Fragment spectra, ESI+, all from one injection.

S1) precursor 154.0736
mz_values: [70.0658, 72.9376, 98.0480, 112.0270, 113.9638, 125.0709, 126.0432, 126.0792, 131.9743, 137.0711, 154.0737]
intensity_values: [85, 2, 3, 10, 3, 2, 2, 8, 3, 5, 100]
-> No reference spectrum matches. No confident formula. Mass differences fit C3H6 to 112.0270. Small ions: 137.0711 C7H9N2O+. It comes off at 1.8 min.

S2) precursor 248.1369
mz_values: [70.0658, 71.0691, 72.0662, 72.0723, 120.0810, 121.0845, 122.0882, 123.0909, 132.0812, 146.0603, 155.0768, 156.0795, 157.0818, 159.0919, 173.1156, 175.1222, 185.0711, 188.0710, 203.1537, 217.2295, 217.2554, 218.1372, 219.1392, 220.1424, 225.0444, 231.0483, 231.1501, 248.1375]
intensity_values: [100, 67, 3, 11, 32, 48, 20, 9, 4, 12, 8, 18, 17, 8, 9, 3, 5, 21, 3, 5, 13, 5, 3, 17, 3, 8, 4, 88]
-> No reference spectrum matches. No confident formula. Mass differences fit CO to 220.1424. Small ions: 120.0810 C8H10N+. Commonly read as 120.0810 (phenylalanine immonium), though other structures fit. It comes off at 1.8 min.

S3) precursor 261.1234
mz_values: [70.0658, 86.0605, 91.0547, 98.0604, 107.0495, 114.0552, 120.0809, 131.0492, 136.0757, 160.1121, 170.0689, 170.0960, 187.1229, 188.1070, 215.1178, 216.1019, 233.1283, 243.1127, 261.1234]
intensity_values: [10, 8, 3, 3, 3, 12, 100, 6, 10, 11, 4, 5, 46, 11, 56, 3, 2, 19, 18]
ion: ["C4H8N+", "C4H8NO+", null, null, null, "C5H8NO2+", "C8H10N+", "C9H7O+", "C8H10NO+", "C11H14N+", null, "C12H12N+ (C2H5NO3 lost)", "C12H15N2+ (C2H2O3 lost)", "C12H14NO+ (C2H3NO2 lost)", "C13H15N2O+ (CH2O2 lost)", null, null, "C14H15N2O2+ (H2O lost)", "C14H17N2O3+ precursor"]
-> [M+H]+ of C14H16N2O3; probably cyclo(-L-Phe-D-6-Hyp), O=C1C(Cc2ccccc2)N=C(O)C2(O)CCCN12 or a near isomer. Confidence 0.72. It comes off at 1.8 min.
Structure candidates for C14H16N2O3 [M+H]+, most likely first: 0.30 cyclo(Phe-4-Hyp), O=C1C(Cc2ccccc2)N=C(O)C2CC(O)CN12 | 0.22 cyclo(-L-Phe-D-6-Hyp), O=C1C(Cc2ccccc2)N=C(O)C2(O)CCCN12 | 0.08 O=C1NC(Cc2ccccc2)C(=O)N2CCC(O)C12 | 0.06 3S-hydroxylcyclo(S-Pro-S-Phe), O=C1NC(Cc2ccccc2)C(=O)N2C(O)CCC12 | 0.34 none of these

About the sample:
Organism: Bacillus subtilis
Study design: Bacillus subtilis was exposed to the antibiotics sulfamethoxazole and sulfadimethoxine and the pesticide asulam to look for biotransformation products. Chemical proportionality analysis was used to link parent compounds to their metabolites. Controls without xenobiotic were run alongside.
Treatment: sulfamethoxazole
Project: ChemProp2-Xenobiotic Metabolism
MassIVE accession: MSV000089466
